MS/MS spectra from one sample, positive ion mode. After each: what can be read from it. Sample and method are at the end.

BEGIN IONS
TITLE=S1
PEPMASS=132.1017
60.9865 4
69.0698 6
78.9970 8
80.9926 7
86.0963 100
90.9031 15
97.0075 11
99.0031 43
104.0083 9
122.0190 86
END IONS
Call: Losses from the precursor: CH2O2 to 86.0963. Peaks explained: 86.0963 C5H12N+, 69.0698 C5H9+. C6H14NO2+; most likely C6H13NO2 as [M+H]+. No structure assigned. Much of the strong signal is not assigned to this ion. It comes off at 384 s.

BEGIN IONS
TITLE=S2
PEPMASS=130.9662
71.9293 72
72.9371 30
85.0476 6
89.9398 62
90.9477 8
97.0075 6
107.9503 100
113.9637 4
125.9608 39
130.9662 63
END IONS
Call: Likely inorganic or metal-containing ion. Confidence 0.80. It comes off at 384 s.

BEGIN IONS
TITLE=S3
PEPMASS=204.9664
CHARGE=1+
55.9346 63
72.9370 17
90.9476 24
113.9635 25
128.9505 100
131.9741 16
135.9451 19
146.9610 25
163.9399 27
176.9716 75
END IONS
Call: Likely inorganic or metal-containing ion. Confidence 0.80. It comes off at 386 s.

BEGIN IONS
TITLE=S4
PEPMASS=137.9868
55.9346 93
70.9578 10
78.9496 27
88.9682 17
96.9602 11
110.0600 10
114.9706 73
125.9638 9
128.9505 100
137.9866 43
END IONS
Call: Likely inorganic or metal-containing ion. Confidence 0.80. It comes off at 389 s.

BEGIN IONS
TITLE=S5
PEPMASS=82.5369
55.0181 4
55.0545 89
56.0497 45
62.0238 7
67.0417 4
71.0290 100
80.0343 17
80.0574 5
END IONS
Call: No annotation. It comes off at 390 s.

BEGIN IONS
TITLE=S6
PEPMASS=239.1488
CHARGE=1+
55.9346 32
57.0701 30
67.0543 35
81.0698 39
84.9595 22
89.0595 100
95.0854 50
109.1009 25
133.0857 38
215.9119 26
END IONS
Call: Ion formula probably C10H23O6+. Confidence 0.52. It comes off at 391 s.
Possible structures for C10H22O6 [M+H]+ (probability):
  pentaethylene glycol, OCCOCCOCCOCCOCCO (15%)
  not listed (85%)

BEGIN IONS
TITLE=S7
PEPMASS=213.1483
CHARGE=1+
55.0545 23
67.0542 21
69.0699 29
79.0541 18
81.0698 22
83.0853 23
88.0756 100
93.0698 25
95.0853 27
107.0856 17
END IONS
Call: Fragments with one fitting formula: 95.0853 C7H11+, 93.0698 C7H9+, 83.0853 C6H11+, 69.0699 C5H9+, 55.0545 C4H7+. It comes off at 393 s.

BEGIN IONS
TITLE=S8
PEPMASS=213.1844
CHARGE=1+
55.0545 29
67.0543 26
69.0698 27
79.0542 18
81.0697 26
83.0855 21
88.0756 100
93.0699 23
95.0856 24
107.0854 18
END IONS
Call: Fragments: 95.0856 C7H11+, 93.0699 C7H9+, 81.0697 C6H9+, 69.0698 C5H9+, 67.0543 C5H7+, 55.0545 C4H7+. Composition C13H25O2+; not identified further. Confidence 0.99. It comes off at 396 s.

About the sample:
Acquired on: Q Exactive
Preparation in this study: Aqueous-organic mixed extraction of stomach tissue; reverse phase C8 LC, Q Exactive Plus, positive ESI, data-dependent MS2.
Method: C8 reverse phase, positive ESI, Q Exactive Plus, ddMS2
Run type: pooled QC
Study: Mice GIMap Stomach Positive
